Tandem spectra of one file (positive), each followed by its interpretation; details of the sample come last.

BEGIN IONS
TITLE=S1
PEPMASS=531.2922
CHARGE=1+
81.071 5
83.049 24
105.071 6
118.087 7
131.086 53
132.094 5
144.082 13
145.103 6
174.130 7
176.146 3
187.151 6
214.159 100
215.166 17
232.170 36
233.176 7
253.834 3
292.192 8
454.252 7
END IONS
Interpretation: Best ion formula, uncertain: C25H43N2O10+. Retention 288 s.
Annotated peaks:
  81.071 C6H9+
  83.049 C5H7O+
  105.071 C8H9+
  118.087 C5H12NO2+
  131.086 C10H11+
  214.159 C15H20N+
  215.166 C15H21N+•
  232.170 C15H22NO+
  233.176 C12H25O4+
  292.192 C17H26NO3+

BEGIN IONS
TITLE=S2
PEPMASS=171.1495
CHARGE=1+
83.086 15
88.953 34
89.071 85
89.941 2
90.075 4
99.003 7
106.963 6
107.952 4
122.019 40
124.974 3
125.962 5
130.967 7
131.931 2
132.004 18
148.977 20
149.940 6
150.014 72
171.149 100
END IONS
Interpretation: Best ion formula, uncertain: C9H19N2O+. The call may need more than this one scan. Retention 276 s.

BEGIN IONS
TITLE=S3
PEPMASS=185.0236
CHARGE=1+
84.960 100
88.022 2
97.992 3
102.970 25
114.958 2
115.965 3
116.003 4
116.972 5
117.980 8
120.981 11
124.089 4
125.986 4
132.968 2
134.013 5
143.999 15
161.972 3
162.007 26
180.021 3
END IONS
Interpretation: Reads as calcium adduct ion (CaC5H9N2O3+). Retention 274 s.

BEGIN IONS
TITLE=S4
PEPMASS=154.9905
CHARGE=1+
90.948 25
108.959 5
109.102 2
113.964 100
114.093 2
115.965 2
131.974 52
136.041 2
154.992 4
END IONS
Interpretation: Reads as inorganic or metal-containing ion. Retention 288 s.

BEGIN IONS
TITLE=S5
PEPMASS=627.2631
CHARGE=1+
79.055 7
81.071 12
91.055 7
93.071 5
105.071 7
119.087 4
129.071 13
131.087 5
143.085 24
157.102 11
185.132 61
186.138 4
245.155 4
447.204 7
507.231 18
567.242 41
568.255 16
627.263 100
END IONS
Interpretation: Best ion formula, uncertain: C28H44NaO14+. Retention 280 s.
Annotated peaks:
  79.055 C6H7+
  81.071 C6H9+
  91.055 C7H7+
  93.071 C7H9+
  119.087 C9H11+
  131.087 C10H11+
  143.085 C11H11+
  157.102 C12H13+
  185.132 C14H17+
  245.155 C16H21O2+
  567.242 C26H40NaO12+
  568.255 C28H40O12+•
  627.263 C28H44NaO14+ (precursor)

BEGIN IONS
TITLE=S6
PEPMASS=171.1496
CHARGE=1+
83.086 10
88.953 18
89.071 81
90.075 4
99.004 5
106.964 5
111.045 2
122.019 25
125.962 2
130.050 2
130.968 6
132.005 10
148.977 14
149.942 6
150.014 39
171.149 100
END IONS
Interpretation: Best ion formula, uncertain: C9H19N2O+. A better scan would help confirm this. Retention 287 s.

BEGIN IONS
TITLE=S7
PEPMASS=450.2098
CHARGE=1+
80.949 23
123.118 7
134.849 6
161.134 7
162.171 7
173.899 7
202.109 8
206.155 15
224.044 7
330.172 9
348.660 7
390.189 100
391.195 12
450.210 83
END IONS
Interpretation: Neutral losses: C2H4O2 to 390.189. Low-mass fragments fit 162.171 C6H20N5+, 123.118 C9H15+. No confident formula. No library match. Retention 281 s.

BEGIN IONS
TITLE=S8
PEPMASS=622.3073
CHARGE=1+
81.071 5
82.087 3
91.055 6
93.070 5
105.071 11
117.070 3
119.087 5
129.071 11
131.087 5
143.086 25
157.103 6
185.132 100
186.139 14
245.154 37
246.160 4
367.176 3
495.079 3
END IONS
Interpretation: Best ion formula, uncertain: C28H48NO14+. Retention 280 s.
Possible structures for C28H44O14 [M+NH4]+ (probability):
  C=C(C(=O)OC)C1CCC2(C)C(OC3OC(CO)C(O)C(O)C3O)CCC(=C)C2C1OC1OC(CO)C(O)C(O)C1O (in silico): 0.07
  C=C(C(=O)OC)C1CCC2(C)C(OC3OC(CO)C(OC4OC(CO)C(O)C(O)C4O)C(O)C3O)CCC(=C)C2C1O (in silico): 0.03
  something else: 0.90
Annotated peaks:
  81.071 C6H9+
  91.055 C7H7+
  93.070 C7H9+
  105.071 C8H9+
  119.087 C9H11+
  143.086 C11H11+
  185.132 C14H17+
  245.154 C16H21O2+

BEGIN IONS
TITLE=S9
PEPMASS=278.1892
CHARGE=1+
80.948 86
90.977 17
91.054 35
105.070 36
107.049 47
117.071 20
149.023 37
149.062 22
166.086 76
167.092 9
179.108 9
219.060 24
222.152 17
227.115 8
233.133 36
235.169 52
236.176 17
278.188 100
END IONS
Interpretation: Low-mass fragments fit 105.070 C8H9+, 91.054 C7H7+. Possible markers: 91.054 (benzyl or tropylium). No confident formula. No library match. Retention 277 s.

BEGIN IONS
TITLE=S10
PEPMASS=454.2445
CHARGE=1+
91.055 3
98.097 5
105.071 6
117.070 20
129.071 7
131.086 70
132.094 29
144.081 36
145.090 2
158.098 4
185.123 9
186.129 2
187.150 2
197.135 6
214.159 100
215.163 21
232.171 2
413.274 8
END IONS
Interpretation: Low-mass fragments fit 144.081 C10H10N+, 131.086 C10H11+, 117.070 C9H9+, 105.071 C8H9+, 98.097 C6H12N+. No confident formula. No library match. Retention 283 s.

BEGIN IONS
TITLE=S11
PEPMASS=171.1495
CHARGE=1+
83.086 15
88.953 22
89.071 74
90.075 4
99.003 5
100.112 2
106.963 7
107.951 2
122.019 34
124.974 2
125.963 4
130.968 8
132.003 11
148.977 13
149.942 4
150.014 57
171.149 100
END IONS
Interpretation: Best ion formula, uncertain: C9H19N2O+. A better scan would help confirm this. Retention 282 s.

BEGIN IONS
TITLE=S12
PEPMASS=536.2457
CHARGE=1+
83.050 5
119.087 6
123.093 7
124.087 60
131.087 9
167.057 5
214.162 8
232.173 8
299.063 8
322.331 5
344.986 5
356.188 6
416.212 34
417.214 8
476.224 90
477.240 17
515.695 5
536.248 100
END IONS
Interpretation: Neutral losses: C2H4O2 to 476.224. Low-mass fragments fit 123.093 C7H11N2+, 119.087 C9H11+, 83.050 C5H7O+. No confident formula. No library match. Retention 289 s.

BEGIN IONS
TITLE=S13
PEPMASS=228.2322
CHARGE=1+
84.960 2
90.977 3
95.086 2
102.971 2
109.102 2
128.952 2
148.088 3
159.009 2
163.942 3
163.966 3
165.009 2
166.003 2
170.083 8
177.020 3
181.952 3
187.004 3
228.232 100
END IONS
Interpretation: Best ion formula, uncertain: C14H30NO+. A better scan would help confirm this. Retention 281 s.

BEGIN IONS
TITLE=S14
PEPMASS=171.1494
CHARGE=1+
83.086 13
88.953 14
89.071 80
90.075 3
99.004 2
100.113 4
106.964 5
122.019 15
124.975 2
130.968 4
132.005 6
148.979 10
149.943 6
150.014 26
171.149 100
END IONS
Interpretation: Likely formula C9H18N2O ([M+H]+, ion C9H19N2O+). A better scan would help confirm this. Retention 293 s.
Annotated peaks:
  83.086 C6H11+
  89.071 C3H9N2O+
  171.149 C9H19N2O+ (precursor)

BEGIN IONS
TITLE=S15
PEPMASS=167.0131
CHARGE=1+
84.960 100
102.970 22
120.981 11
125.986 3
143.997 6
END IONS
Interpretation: Reads as inorganic or metal-containing ion. Retention 287 s.

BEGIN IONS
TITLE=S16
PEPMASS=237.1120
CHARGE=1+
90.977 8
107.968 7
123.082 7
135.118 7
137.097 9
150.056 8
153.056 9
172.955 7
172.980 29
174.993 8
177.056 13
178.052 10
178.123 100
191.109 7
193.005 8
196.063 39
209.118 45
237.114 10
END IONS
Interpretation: Best ion formula, uncertain: C13H17O4+. Possibly formed in the source. Much of the strong signal is not assigned to this ion. Retention 274 s.

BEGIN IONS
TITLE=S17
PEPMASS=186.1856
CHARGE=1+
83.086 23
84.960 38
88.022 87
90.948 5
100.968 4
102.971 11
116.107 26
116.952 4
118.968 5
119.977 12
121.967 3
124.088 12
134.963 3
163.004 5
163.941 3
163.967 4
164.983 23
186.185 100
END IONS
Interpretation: The ion is C11H24NO+. A better scan would help confirm this. Much of the strong signal is not assigned to this ion. Retention 286 s.

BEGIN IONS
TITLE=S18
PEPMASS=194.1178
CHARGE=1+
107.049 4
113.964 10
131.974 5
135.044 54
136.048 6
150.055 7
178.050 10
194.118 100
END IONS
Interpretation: Likely formula C11H15NO2 ([M+H]+, ion C11H16NO2+). Retention 281 s.
Annotated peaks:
  107.049 C7H7O+
  135.044 C8H7O2+
  150.055 C8H8NO2+
  194.118 C11H16NO2+ (precursor)

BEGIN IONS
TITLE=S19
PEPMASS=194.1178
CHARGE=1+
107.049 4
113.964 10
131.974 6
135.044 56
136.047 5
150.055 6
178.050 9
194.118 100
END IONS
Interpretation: Likely formula C11H15NO2 ([M+H]+, ion C11H16NO2+). Retention 287 s.
Annotated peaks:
  107.049 C7H7O+
  135.044 C8H7O2+
  150.055 C8H8NO2+
  194.118 C11H16NO2+ (precursor)

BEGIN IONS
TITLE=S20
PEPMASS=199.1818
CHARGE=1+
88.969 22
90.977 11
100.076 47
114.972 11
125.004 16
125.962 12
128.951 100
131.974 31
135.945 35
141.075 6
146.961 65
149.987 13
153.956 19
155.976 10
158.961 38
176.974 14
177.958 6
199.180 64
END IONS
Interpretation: No confident formula. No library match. Retention 283 s.

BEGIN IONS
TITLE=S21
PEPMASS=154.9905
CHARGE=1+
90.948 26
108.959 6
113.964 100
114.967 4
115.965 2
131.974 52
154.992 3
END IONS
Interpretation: Reads as inorganic or metal-containing ion. Retention 276 s.

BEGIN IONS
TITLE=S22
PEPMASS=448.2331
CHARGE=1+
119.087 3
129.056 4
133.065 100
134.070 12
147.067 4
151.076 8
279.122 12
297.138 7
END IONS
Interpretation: Likely formula C24H30O7 ([M+NH4]+, ion C24H34NO7+). Retention 288 s.
Annotated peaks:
  133.065 C9H9O+
  151.076 C9H11O2+
  279.122 C15H19O5+

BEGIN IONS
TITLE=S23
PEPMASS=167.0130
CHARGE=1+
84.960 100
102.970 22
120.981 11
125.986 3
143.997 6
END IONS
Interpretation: Reads as inorganic or metal-containing ion. Retention 281 s.

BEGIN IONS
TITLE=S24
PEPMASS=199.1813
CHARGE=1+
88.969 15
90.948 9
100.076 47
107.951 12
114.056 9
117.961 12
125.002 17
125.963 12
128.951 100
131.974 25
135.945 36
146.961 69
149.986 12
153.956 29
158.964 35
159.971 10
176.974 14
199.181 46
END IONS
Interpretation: Best ion formula, uncertain: C11H23N2O+. The call may need more than this one scan. Much of the strong signal is not assigned to this ion. Retention 274 s.

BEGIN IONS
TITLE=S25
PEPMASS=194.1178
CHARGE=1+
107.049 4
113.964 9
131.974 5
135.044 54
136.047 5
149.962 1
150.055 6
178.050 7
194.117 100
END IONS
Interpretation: Likely formula C11H15NO2 ([M+H]+, ion C11H16NO2+). Retention 276 s.
Annotated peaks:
  107.049 C7H7O+
  135.044 C8H7O2+
  150.055 C8H8NO2+
  194.117 C11H16NO2+ (precursor)

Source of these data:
Sample origin: Zea mays
Instrument: Q-Exactive
Preparation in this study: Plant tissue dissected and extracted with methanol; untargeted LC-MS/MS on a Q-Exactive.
Extract: methanol
Treatment: untreated control
Material: corn plant tissue
Project: Corn-Bacillus Interaction V
Repository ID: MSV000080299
